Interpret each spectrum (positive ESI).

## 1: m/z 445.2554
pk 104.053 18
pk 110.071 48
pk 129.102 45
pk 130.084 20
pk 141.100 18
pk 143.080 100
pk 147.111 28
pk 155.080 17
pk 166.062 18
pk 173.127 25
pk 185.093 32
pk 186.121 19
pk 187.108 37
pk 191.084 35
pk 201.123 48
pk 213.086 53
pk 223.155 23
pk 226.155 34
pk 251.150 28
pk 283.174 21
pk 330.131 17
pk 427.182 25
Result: Low-mass fragments fit 143.080 C6H11N2O2+. It comes off at 242 s.

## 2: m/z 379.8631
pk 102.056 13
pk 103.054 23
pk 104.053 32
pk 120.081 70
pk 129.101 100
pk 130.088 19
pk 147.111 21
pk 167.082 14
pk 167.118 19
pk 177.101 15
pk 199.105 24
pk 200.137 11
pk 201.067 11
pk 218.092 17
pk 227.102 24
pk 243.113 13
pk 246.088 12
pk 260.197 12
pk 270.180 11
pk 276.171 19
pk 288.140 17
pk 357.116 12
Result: Low-mass fragments fit 167.118 C9H15N2O+, 120.081 C8H10N+, 103.054 C8H7+. It comes off at 246 s.

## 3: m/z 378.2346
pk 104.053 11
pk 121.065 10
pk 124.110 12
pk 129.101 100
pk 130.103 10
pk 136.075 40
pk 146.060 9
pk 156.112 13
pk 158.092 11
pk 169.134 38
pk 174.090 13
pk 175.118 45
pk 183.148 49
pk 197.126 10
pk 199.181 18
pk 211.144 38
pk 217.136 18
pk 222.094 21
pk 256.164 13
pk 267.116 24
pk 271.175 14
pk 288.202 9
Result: Low-mass fragments fit 156.112 C7H14N3O+, 136.075 C8H10NO+, 121.065 C8H9O+. It comes off at 249 s.

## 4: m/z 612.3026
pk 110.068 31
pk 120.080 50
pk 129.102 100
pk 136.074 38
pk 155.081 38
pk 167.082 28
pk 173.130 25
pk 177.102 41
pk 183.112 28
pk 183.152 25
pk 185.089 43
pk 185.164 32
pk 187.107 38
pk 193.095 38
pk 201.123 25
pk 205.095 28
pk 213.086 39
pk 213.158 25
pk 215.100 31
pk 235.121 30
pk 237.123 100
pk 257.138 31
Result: Low-mass fragments fit 120.080 C8H10N+. It comes off at 251 s.

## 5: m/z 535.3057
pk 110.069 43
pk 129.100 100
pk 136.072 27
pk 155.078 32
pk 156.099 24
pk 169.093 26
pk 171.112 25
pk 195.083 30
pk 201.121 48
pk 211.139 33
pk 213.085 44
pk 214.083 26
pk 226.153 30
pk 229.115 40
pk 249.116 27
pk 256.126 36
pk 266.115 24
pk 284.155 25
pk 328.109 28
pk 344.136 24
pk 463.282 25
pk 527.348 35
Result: No annotation. It comes off at 267 s.

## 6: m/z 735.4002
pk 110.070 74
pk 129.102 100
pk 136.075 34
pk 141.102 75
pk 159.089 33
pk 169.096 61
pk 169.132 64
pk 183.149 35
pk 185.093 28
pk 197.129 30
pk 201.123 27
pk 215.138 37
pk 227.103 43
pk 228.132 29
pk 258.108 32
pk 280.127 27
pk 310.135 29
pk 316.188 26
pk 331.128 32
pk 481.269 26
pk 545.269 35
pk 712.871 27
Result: Low-mass fragments fit 141.102 C7H13N2O+, 110.070 C5H8N3+. It comes off at 277 s.

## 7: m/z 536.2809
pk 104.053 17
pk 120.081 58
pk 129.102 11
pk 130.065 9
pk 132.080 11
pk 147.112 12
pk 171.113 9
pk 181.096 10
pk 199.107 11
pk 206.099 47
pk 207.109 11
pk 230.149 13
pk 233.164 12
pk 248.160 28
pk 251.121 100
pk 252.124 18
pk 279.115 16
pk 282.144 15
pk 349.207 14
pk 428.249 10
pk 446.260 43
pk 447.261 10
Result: Low-mass fragments fit 132.080 C9H10N+, 130.065 C9H8N+, 120.081 C8H10N+. It comes off at 281 s.

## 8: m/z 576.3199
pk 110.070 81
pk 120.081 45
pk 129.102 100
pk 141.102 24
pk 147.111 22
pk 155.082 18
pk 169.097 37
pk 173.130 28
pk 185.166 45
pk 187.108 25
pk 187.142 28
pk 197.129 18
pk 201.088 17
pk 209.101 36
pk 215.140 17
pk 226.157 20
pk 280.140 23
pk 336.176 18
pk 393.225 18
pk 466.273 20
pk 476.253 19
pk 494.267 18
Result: Low-mass fragments fit 141.102 C7H13N2O+, 120.081 C8H10N+, 110.070 C5H8N3+. It comes off at 284 s.

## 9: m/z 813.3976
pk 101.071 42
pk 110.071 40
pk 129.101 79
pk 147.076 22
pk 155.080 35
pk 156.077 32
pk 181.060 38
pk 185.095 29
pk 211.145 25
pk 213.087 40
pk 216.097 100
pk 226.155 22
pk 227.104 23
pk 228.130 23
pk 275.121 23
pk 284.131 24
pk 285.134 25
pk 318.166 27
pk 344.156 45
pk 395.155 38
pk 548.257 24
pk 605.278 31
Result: Low-mass fragments fit 147.076 C5H11N2O3+, 101.071 C4H9N2O+. It comes off at 284 s.

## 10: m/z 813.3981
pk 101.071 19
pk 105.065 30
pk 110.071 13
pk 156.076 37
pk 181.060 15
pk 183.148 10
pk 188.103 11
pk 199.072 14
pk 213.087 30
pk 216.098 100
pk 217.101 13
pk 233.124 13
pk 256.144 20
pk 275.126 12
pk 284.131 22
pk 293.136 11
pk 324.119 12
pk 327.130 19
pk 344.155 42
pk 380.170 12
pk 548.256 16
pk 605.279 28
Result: Low-mass fragments fit 156.076 C6H10N3O2+, 105.065 C3H9N2O2+, 101.071 C4H9N2O+. It comes off at 287 s.

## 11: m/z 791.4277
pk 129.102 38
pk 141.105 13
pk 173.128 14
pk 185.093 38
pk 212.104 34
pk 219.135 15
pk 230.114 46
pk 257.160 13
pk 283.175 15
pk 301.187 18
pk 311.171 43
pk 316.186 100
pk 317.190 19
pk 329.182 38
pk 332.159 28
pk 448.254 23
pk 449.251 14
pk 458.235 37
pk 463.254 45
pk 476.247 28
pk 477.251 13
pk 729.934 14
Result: Assigned ions: 257.160 C11H21N4O3+, 219.135 C10H15N6+, 173.128 C8H17N2O2+. Best ion formula, uncertain: C37H59N8O11+. Estimated probability 0.56. It comes off at 290 s.
Structure candidates, most likely first: CCC(C)C(NC(=O)C1CCCN1C(=O)C(Cc1ccccc1)NC(=O)C(CC(N)=O)NC(=O)C(CC(C)C)NC(=O)C(N)C(C)O)C(=O)NC(CO)C(=O)O as [M+H]+: 0.15; CC(C)C(NC(=O)C(N)C(C)O)C(=O)NC(C(=O)NC(Cc1ccc(O)cc1)C(=O)NC(CCCCN)C(=O)NC(Cc1ccc(O)cc1)C(=O)O)C(C)O as [M+NH4]+: 0.04; none of these: 0.81

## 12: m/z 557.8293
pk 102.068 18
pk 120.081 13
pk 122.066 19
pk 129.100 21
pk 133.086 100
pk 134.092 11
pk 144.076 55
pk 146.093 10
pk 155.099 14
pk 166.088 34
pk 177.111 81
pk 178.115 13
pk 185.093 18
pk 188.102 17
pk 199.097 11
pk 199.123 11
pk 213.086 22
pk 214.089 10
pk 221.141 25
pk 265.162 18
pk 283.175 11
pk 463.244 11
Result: Low-mass fragments fit 133.086 C6H13O3+, 120.081 C8H10N+. It comes off at 292 s.

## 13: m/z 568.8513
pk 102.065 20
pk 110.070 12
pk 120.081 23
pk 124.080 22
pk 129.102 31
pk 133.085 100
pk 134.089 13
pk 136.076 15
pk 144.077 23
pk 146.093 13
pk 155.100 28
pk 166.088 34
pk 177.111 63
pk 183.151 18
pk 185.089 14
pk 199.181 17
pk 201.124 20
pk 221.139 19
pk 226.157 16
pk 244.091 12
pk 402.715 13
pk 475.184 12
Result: Low-mass fragments fit 120.081 C8H10N+, 110.070 C5H8N3+, 102.065 C3H8N3O+. It comes off at 297 s.

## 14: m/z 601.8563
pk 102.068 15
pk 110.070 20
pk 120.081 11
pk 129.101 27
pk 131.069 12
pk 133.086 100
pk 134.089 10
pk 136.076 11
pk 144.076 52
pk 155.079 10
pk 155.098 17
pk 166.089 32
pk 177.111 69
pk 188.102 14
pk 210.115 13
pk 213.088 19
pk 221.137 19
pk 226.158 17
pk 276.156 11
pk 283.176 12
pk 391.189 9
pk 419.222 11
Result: Low-mass fragments fit 144.076 C5H10N3O2+, 133.086 C6H13O3+, 120.081 C8H10N+, 110.070 C5H8N3+. It comes off at 300 s.

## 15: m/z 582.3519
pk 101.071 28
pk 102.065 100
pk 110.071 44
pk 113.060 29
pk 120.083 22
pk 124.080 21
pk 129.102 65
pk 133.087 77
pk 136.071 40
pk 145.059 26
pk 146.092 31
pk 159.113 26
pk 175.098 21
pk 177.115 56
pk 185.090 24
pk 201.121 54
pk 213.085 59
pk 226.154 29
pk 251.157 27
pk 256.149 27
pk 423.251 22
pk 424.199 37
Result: Low-mass fragments fit 146.092 C5H12N3O2+, 145.059 C5H9N2O3+, 113.060 C6H9O2+, 102.065 C3H8N3O+, 101.071 C4H9N2O+. It comes off at 301 s.

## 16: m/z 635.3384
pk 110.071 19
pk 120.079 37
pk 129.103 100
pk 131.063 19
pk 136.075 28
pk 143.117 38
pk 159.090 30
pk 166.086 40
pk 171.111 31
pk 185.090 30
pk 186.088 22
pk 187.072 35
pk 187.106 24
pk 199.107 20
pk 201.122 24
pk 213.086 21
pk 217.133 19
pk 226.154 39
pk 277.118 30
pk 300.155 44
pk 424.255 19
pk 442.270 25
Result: Ion C30H47N6O9+, likely [M+H]+ of C30H46N6O9; structure open. A better scan would help confirm this. Estimated probability 0.92. It comes off at 301 s.

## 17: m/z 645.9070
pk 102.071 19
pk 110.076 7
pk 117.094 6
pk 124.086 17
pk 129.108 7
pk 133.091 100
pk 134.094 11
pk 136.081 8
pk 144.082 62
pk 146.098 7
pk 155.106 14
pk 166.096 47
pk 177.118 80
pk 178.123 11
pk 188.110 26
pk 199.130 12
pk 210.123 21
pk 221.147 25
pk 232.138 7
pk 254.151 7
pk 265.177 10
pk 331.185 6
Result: Low-mass fragments fit 166.096 C8H12N3O+, 124.086 C6H10N3+. It comes off at 305 s.

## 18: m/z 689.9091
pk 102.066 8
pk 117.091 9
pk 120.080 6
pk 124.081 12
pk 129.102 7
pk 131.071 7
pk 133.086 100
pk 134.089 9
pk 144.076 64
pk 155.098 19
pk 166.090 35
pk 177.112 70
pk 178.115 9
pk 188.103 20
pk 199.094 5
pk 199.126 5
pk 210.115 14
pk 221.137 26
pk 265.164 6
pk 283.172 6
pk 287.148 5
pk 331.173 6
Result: Low-mass fragments fit 133.086 C6H13O3+, 120.080 C8H10N+. It comes off at 311 s.

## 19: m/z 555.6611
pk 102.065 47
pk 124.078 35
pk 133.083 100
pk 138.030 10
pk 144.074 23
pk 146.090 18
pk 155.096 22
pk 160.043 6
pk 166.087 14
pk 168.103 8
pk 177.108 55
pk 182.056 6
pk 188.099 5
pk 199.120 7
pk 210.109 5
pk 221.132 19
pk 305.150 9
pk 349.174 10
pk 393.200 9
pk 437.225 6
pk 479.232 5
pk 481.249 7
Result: Low-mass fragments fit 166.087 C9H12NO2+, 102.065 C3H8N3O+. It comes off at 327 s.

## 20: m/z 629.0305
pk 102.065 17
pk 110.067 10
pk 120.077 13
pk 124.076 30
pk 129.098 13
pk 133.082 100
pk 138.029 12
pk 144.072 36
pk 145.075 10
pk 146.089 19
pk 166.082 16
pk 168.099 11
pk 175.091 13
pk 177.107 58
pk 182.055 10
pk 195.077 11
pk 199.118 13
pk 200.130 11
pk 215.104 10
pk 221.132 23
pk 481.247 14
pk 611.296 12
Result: Low-mass fragments fit 138.029 C5H4N3O2+, 102.065 C3H8N3O+. It comes off at 337 s.

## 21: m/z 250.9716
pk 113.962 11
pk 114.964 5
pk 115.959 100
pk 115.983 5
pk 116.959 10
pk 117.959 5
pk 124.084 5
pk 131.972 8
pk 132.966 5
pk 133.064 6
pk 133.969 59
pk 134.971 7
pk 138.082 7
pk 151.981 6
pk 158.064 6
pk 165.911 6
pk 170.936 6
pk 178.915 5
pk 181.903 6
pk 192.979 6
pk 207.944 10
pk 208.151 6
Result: Reads as inorganic or metal-containing ion. Estimated probability 0.65. It comes off at 357 s.

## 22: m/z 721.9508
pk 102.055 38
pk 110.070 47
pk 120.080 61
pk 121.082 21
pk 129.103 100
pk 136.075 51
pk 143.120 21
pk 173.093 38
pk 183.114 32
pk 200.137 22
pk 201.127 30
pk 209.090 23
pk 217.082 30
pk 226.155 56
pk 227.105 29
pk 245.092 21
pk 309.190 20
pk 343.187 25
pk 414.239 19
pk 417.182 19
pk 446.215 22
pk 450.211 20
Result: Low-mass fragments fit 120.080 C8H10N+, 102.055 C4H8NO2+. It comes off at 360 s.

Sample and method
Organism or sample type: Homo sapiens
Acquired on: maXis
Method: aqueous extract, maXis
Material: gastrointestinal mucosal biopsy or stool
Title: Human dataset
